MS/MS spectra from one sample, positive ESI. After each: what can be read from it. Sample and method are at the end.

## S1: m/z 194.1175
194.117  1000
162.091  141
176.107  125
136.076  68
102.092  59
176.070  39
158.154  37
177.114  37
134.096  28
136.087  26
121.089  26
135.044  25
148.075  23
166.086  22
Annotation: Ion C11H16NO2+, likely [M+H]+ of C11H15NO2; structure open. Retention time: 158 s.
Peaks:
  m/z 194.117 C11H16NO2+ (precursor)
  m/z 176.107 C11H14NO+
  m/z 166.086 C9H12NO2+
  m/z 162.091 C10H12NO+
  m/z 148.075 C9H10NO+
  m/z 136.076 C8H10NO+
  m/z 135.044 C8H7O2+
  m/z 134.096 C9H12N+
  m/z 102.092 C5H12NO+

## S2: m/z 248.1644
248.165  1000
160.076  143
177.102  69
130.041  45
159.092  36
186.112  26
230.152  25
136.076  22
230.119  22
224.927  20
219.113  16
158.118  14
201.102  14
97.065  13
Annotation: Ion formula probably C15H22NO2+. Retention time: 159 s.

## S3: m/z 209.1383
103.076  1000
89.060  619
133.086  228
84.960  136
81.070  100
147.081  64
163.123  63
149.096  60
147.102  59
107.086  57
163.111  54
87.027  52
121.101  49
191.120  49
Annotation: Likely COCCOCCOCCOCCO (C9H20O5, [M+H]+). Retention time: 162 s.
Structure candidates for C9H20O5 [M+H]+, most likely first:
  COCCOCCOCCOCCO 79%
  none of these 21%
Peaks:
  m/z 147.102 C7H15O3+ (*CCOCCOCCOC)
  m/z 107.086 C8H11+
  m/z 103.076 C5H11O2+ (*CCOCCOC)
  m/z 89.060 C4H9O2+
  m/z 81.070 C6H9+

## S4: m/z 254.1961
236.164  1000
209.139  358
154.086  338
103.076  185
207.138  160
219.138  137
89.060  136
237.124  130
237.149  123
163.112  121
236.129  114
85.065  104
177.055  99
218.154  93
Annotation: Ion formula probably C11H28NO5+. A better scan would help confirm this. Retention time: 163 s.

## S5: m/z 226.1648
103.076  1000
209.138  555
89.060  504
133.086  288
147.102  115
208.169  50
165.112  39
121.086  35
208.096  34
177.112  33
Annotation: Likely COCCOCCOCCOCCO (C9H20O5, [M+NH4]+). Retention time: 164 s.
Structure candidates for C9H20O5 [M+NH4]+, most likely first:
  COCCOCCOCCOCCO 70%
  none of these 30%
Peaks:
  m/z 209.138 C9H21O5+
  m/z 147.102 C7H15O3+ (*CCOCCOCCOC)
  m/z 103.076 C5H11O2+ (*CCOCCOC)
  m/z 89.060 C4H9O2+

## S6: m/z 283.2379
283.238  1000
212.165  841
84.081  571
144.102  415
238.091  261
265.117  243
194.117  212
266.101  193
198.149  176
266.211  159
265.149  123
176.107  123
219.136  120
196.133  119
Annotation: Ion formula probably C16H31N2O2+. Retention time: 165 s.
Peaks:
  m/z 283.238 C16H31N2O2+ (precursor)
  m/z 212.165 C12H22NO2+
  m/z 198.149 C11H20NO2+
  m/z 196.133 C11H18NO2+
  m/z 144.102 C7H14NO2+
  m/z 84.081 C5H10N+

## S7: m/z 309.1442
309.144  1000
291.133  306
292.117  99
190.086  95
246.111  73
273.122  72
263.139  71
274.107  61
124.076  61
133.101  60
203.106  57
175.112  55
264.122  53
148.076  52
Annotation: The ion is C15H21N2O5+. Retention time: 166 s.
Peaks:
  m/z 309.144 C15H21N2O5+ (precursor)
  m/z 203.106 C13H15O2+
  m/z 190.086 C11H12NO2+
  m/z 175.112 C12H15O+
  m/z 148.076 C9H10NO+
  m/z 124.076 C7H10NO+

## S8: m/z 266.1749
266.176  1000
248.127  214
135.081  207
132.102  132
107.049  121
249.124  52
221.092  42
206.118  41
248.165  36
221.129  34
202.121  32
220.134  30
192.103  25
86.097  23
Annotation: Ion C15H24NO3+, likely [M+H]+ of C15H23NO3; structure open. Retention time: 170 s.
Structure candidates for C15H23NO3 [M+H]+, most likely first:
  CC(C)CC(NC(C)Cc1ccc(O)cc1)C(=O)O 10%
  none of these 90%
Peaks:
  m/z 266.176 C15H24NO3+ (precursor)
  m/z 248.165 C15H22NO2+
  m/z 220.134 C13H18NO2+
  m/z 206.118 C12H16NO2+
  m/z 192.103 C11H14NO2+
  m/z 135.081 C9H11O+
  m/z 132.102 C6H14NO2+
  m/z 107.049 C7H7O+
  m/z 86.097 C5H12N+

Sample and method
Source given for the study: environmental samples
MS platform: Q Exactive
Preparation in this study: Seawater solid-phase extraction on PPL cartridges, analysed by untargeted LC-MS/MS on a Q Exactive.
Material: coastal sea water DOM
Extract: PPL solid-phase extraction
Study: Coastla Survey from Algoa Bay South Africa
